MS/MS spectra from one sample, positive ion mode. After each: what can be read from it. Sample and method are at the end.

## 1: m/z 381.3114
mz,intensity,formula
72.0807,15,C4H10N+
109.1019,12,
119.0855,10,C9H11+
121.1015,10,C9H13+
131.0850,10,C10H11+
135.0799,23,C9H11O+
145.1007,10,C11H13+
149.0961,17,C10H13O+
151.0749,61,C9H11O2+
163.0756,54,C10H11O2+
163.1127,9,
164.0740,11,
165.0900,9,C10H13O2+
175.1115,17,C12H15O+
177.0913,10,C11H13O2+
187.1113,11,C13H15O+
247.2065,18,
257.1901,17,
275.2003,37,
276.2071,9,
292.2257,28,C18H30NO2+ (loss of C4H11NO)
346.2729,100,C22H36NO2+ (loss of H2O + NH3)
347.2783,21,
350.3054,32,
363.3013,69,C22H39N2O2+ (loss of H2O)
364.2979,19,
367.3333,12,
381.3114,25,C22H41N2O3+ precursor
What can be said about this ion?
Best ion formula, uncertain: C22H41N2O3+. Confidence 0.55. It comes off at 316 s.

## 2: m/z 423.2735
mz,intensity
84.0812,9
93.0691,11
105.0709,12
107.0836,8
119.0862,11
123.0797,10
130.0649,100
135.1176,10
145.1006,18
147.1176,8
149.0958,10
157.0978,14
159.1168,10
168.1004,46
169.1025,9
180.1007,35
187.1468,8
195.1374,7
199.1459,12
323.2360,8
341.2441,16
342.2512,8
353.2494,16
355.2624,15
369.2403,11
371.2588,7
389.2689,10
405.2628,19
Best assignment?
Best ion formula, uncertain: C24H39O6+. This scan alone may not settle the call. It comes off at 316 s.

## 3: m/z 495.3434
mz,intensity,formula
84.0810,14,C5H10N+
100.1114,8,C6H14N+
126.0914,5,C7H12NO+
128.0702,31,C6H10NO2+
128.1067,20,C7H14NO+
129.1081,5,
130.0856,15,C6H12NO2+
149.0968,14,
166.1588,19,C11H20N+
183.1852,48,C11H23N2+
184.1899,5,
192.1380,14,C12H18NO+
210.1479,12,C12H20NO2+
255.1706,100,C13H23N2O3+
256.1743,14,
261.1478,16,C16H21O3+
320.2237,20,
321.2255,6,
331.2294,13,C24H29N+•
334.2374,23,C20H32NO3+
335.2424,5,
414.3019,10,
432.3104,29,C26H42NO4+ (loss of CH5NO2)
433.3130,9,
449.3384,13,C26H45N2O4+ (loss of CH2O2)
477.3327,44,C27H45N2O5+ (loss of H2O)
478.3350,12,
495.3425,26,C27H47N2O6+ precursor
What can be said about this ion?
Best ion formula, uncertain: C27H47N2O6+. Confidence 0.83. It comes off at 325 s.

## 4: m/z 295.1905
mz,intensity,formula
83.0852,2,
91.0558,2,
93.0702,3,
95.0835,2,
107.0848,6,C8H11+
109.0654,2,
119.0847,3,
121.0974,2,
123.0439,100,
123.0794,4,C8H11O+
124.0469,7,
125.0859,3,
126.0891,3,
131.0739,3,
133.0997,4,
135.0816,2,
137.0606,7,
137.0956,2,
149.0607,5,
151.1114,2,
154.0750,4,
163.0760,6,
166.0862,19,
168.1026,3,
177.0900,2,
180.1023,17,
249.1847,3,
277.1813,2,
Best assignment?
Likely formula C17H26O4 ([M+H]+, ion C17H27O4+). This scan alone may not settle the call. Confidence 0.71. It comes off at 326 s.

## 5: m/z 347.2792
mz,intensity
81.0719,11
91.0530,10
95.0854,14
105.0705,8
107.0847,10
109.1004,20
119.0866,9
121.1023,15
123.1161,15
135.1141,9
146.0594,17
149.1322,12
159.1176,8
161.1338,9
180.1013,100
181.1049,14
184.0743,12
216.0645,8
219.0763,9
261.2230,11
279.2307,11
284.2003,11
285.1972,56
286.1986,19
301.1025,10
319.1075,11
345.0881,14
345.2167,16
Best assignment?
Composition C19H39O5+; not identified further. This scan alone may not settle the call. Some main peaks are unassigned, so the spectrum may be mixed. It comes off at 328 s.

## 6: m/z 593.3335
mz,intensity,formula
124.0753,6,C7H10NO+
180.1017,100,C10H14NO2+
181.1051,11,
303.1702,46,C17H23N2O3+
304.1733,8,
343.1653,9,C19H23N2O4+
344.1720,7,
345.1776,2,
468.2493,6,
What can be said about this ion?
Tentatively Urobilinogen, CCC1=C(C)C(Cc2[nH]c(Cc3[nH]c(CC4NC(=O)C(C)=C4CC)c(C)c3CCC(=O)O)c(CCC(=O)O)c2C)NC1=O (C33H44N4O6, [M+H]+). Likely class: Tetrapyrroles and derivatives. Confidence 0.65. It comes off at 329 s.
Possible structures for C33H44N4O6 [M+H]+ (probability): Urobilinogen, CCC1=C(C)C(Cc2[nH]c(Cc3[nH]c(CC4NC(=O)C(C)=C4CC)c(C)c3CCC(=O)O)c(CCC(=O)O)c2C)NC1=O, p=65%; CCC1=C(C)C(Cc2[nH]c(Cc3[nH]c(CC4NC(=O)C(CC)=C4C)c(C)c3CCC(=O)O)c(CCC(=O)O)c2C)NC1=O, p=6%; other, p=29%

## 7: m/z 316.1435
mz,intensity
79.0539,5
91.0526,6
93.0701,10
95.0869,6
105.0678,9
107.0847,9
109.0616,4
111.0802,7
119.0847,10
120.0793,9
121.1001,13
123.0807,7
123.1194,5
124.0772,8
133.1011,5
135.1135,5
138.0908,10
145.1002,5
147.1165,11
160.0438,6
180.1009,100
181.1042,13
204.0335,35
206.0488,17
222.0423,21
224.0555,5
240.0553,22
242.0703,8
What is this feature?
By mass alone: 147.1165 C11H15+, 133.1011 C10H13+, 123.0807 C8H11O+, 121.1001 C9H13+, 119.0847 C9H11+, 107.0847 C8H11+, 93.0701 C7H9+, 79.0539 C6H7+. No formula scored well. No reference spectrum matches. It comes off at 329 s.

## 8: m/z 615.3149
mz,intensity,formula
146.0574,7,C7H9NNaO+
148.0710,3,
180.1017,6,C10H14NO2+
190.0853,3,
202.0837,67,C10H13NNaO2+
203.0866,6,
281.1317,2,
281.1613,6,
313.1523,100,
314.1545,19,
315.1685,27,
316.1745,3,
325.1521,46,
326.1561,9,
327.1679,8,
367.1640,3,
490.2294,6,
492.2451,2,
615.3172,17,C33H44N4NaO6+ precursor
What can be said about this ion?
[M+Na]+ of C33H44N4O6, probably Urobilinogen, CCC1=C(C)C(Cc2[nH]c(Cc3[nH]c(CC4NC(=O)C(C)=C4CC)c(C)c3CCC(=O)O)c(CCC(=O)O)c2C)NC1=O. Likely class: Tetrapyrroles and derivatives. Confidence 0.71. It comes off at 329 s.
Possible structures for C33H44N4O6 [M+Na]+ (probability): Urobilinogen, CCC1=C(C)C(Cc2[nH]c(Cc3[nH]c(CC4NC(=O)C(C)=C4CC)c(C)c3CCC(=O)O)c(CCC(=O)O)c2C)NC1=O, p=71%; CCC1=C(C)C(Cc2[nH]c(Cc3[nH]c(CC4NC(=O)C(CC)=C4C)c(C)c3CCC(=O)O)c(CCC(=O)O)c2C)NC1=O, p=8%; other, p=21%

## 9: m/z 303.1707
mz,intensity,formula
91.0528,7,
95.0844,7,C7H11+
105.0689,6,C8H9+
107.0847,12,C8H11+
111.0423,6,
111.0798,6,C7H11O+
117.0691,6,C9H9+
120.0798,6,C8H10N+
121.0213,6,
121.0985,13,
123.1151,10,
124.0784,18,
131.0509,8,
133.1013,8,C10H13+
135.0776,6,
138.0909,13,C8H12NO+
139.1138,11,
147.1157,12,C11H15+
151.0752,6,C9H11O2+
162.0989,8,
163.1114,9,C11H15O+
165.1644,6,
175.1096,7,
180.1011,100,C10H14NO2+
181.1036,11,
191.1050,12,C12H15O2+
209.1140,8,
249.0755,7,
What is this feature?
Best ion formula, uncertain: C17H23N2O3+. This scan alone may not settle the call. Confidence 0.60. It comes off at 330 s.

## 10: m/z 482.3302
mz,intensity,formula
75.0267,38,C3H7S+
92.0515,16,C3H10NS+
95.0857,17,C7H11+
107.0846,16,C8H11+
109.1004,17,C8H13+
121.1002,20,C9H13+
123.0437,16,
131.0855,17,C10H11+
133.1013,16,C10H13+
147.1145,17,
151.0752,50,C9H11O2+
159.1180,16,
162.1130,19,
174.0949,27,C8H16NOS+
191.1085,16,C9H19O2S+
199.1491,20,
201.1608,19,
209.1330,29,C16H17+
211.1485,15,C16H19+
213.1645,39,
227.1417,25,C16H19O+
227.1793,20,C17H23+
295.2423,17,
319.2424,40,
337.2511,95,C24H33O+
338.2559,19,
428.2995,100,
429.3023,45,
Best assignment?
Likely formula C27H47NO4S ([M+H]+, ion C27H48NO4S+). Likely class: Steroids and steroid derivatives. Confidence 0.94. It comes off at 333 s.
Possible structures for C27H47NO4S [M+H]+ (probability): CSCCNC(=O)CCC(C)C1CCC2C3C(O)CC4CC(O)CCC4(C)C3CC(O)C12C, p=52%; CSCCNC(=O)CCC(C)C1CCC2C3C(O)C(O)C4CC(O)CCC4(C)C3CCC12C, p=9%; other, p=39%

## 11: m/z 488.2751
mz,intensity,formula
70.0660,6,
86.0962,54,C5H12N+
87.0992,6,
97.0671,6,
107.0866,9,
116.0698,100,C5H10NO2+
117.0736,8,
119.0851,9,C9H11+
121.1009,10,C9H13+
123.0431,7,
123.0819,8,
133.1015,6,C10H13+
135.0791,7,C9H11O+
135.1159,10,C10H15+
149.0958,15,C10H13O+
159.1169,6,C12H15+
161.1296,6,
163.1461,7,
177.0548,7,C10H9O3+
197.0779,6,
209.0804,7,C11H13O4+
223.0971,6,C12H15O4+
232.1330,23,C14H18NO2+
233.1390,7,
243.0859,6,C11H15O6+
378.1526,9,
414.3065,7,
471.3053,7,
Annotation?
Likely formula C26H37N3O6 ([M+H]+, ion C26H38N3O6+). Likely class: Carboxylic acids and derivatives. Confidence 0.75. It comes off at 335 s.

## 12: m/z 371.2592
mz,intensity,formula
95.0842,16,C7H11+
105.0703,11,C8H9+
107.0854,16,C8H11+
109.1006,16,C8H13+
119.0851,10,C9H11+
131.0867,10,
133.0995,14,
135.1167,23,C10H15+
145.1005,14,C11H13+
147.1155,18,C11H15+
149.1315,9,C11H17+
159.1164,27,C12H15+
161.1311,21,C12H17+
173.1310,17,C13H17+
187.1485,10,C14H19+
199.1472,11,C15H19+
201.1636,13,C15H21+
213.1634,16,C16H21+
215.1770,10,
228.0472,100,
229.0514,12,
245.1531,10,C16H21O2+
247.1693,10,C16H23O2+
256.0443,9,
337.2526,11,
353.2463,15,C24H33O2+ (loss of H2O)
355.2629,22,
357.2771,11,
Identity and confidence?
Composition C24H35O3+; not identified further. Likely class: Steroids and steroid derivatives. Possibly formed in the source. Confidence 0.99. It comes off at 336 s.

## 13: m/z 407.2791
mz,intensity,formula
107.0862,15,
109.1005,17,C8H13+
119.0872,17,
121.1003,27,C9H13+
133.1017,22,C10H13+
135.1161,35,C10H15+
137.0955,16,C9H13O+
145.1001,17,C11H13+
147.1152,37,C11H15+
149.1322,15,C11H17+
159.1165,30,C12H15+
161.1309,26,C12H17+
171.1144,18,
199.1453,17,
201.1618,17,C15H21+
211.1460,16,C16H19+
213.1621,17,C16H21+
215.1797,20,C16H23+
247.1698,18,C16H23O2+
309.2579,30,C23H33+ (loss of CH6O5)
327.2677,49,C23H35O+ (loss of CH4O4)
335.2349,20,C24H31O+ (loss of H8O4)
337.2529,21,
353.2464,46,C24H33O2+ (loss of 3 H2O)
355.2627,100,
356.2643,22,
357.2770,22,
373.2737,33,
Which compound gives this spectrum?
Composition C24H39O5+; not identified further. Likely class: Steroids and steroid derivatives. Confidence 1.00. It comes off at 336 s.

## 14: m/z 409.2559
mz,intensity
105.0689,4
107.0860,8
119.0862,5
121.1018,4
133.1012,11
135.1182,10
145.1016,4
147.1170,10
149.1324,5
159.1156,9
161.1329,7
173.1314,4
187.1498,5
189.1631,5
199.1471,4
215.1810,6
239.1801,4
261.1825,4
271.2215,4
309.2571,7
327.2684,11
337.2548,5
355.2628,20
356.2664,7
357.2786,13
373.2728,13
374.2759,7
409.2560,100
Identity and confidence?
Best ion formula, uncertain: C23H37O6+. This scan alone may not settle the call. It comes off at 337 s.

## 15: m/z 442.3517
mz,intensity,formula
85.0292,37,
95.0855,21,C7H11+
105.0697,25,C8H9+
107.0864,24,
109.1014,20,C8H13+
119.0843,22,C9H11+
121.0998,32,C9H13+
123.0422,31,
123.1169,30,C9H15+
133.1004,30,C10H13+
135.0801,23,C9H11O+
137.0576,22,
147.1169,27,C11H15+
149.0950,98,C10H13O+
150.1003,21,
159.1161,31,C12H15+
161.1326,30,C12H17+
175.1098,35,
187.1468,21,C14H19+
189.1272,67,C13H17O+
197.0763,23,
203.1433,19,C14H19O+
213.1628,21,C16H21+
241.1930,23,C18H25+
337.2537,21,
369.2773,46,
425.3431,20,
442.3517,100,C25H48NO5+ precursor
Identity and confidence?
Best ion formula, uncertain: C25H48NO5+. This scan alone may not settle the call. Confidence 0.74. It comes off at 339 s.

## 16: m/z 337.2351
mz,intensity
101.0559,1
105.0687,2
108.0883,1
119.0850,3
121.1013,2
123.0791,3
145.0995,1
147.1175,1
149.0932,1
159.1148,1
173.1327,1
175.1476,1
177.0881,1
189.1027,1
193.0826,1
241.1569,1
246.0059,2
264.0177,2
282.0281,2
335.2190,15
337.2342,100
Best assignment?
Best ion formula, uncertain: C20H33O4+. This scan alone may not settle the call. It comes off at 342 s.

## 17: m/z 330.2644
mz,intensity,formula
69.0706,26,C5H9+
79.0551,29,
81.0699,77,C6H9+
83.0840,17,
93.0701,66,C7H9+
95.0850,91,C7H11+
97.0643,24,C6H9O+
97.1004,57,C7H13+
105.0695,23,C8H9+
107.0856,51,C8H11+
109.1006,75,C8H13+
119.0853,27,C9H11+
121.1008,88,C9H13+
123.1165,31,C9H15+
125.0956,64,C8H13O+
133.1002,40,C10H13+
135.1154,35,C10H15+
137.1328,20,C10H17+
139.1119,32,C9H15O+
147.1161,50,C11H15+
149.1327,30,C11H17+
161.1312,32,C12H17+
171.0990,44,
179.1425,19,C12H19O+
243.2092,27,
261.2213,100,
277.2162,30,C18H29O2+ (loss of 2 H2O + NH3)
279.2315,87,
Annotation?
Likely formula C18H32O4 ([M+NH4]+, ion C18H36NO4+). Confidence 0.93. It comes off at 343 s.

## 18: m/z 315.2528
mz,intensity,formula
67.0538,22,C5H7+
79.0541,25,C6H7+
81.0700,71,C6H9+
93.0693,69,C7H9+
95.0856,100,C7H11+
97.0651,31,C6H9O+
105.0701,29,C8H9+
107.0845,54,C8H11+
109.1012,59,C8H13+
117.0687,32,C9H9+
119.0865,21,
121.1012,79,C9H13+
123.1164,34,C9H15+
131.0846,29,C10H11+
133.1005,47,C10H13+
135.1175,25,
139.1111,20,C9H15O+
145.1009,24,C11H13+
147.1171,18,C11H15+
155.0840,28,
159.1169,65,C12H15+
161.1328,26,C12H17+
169.0996,20,
173.1318,18,C13H17+
211.1469,45,
253.1943,76,
261.2194,35,C18H29O+ (loss of 3 H2O)
279.2285,33,
Best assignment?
Likely formula C18H34O4 ([M+H]+, ion C18H35O4+). Confidence 0.81. It comes off at 343 s.
Possible structures for C18H34O4 [M+H]+ (probability): 18-hydroxy-(9,10)-epoxy-octadecanoate, O=C(O)CCCCCCCC1OC1CCCCCCCCO, p=11%; other, p=89%

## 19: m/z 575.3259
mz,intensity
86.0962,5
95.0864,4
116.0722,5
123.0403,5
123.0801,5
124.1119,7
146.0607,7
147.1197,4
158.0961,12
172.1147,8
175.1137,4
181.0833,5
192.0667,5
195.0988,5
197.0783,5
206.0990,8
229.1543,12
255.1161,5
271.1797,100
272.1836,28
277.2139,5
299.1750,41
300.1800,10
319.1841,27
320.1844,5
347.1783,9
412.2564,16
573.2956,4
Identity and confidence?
By mass alone: 158.0961 C11H12N+, 124.1119 C8H14N+. No formula scored well. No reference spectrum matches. It comes off at 351 s.

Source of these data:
Organism or sample type: Mus musculus
Mass spectrometer: maXis
Preparation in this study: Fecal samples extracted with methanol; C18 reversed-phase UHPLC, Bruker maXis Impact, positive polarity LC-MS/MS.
Material: feces
Method: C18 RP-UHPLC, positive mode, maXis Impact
Extract: methanol
Data set: SEED Mouse Fecal
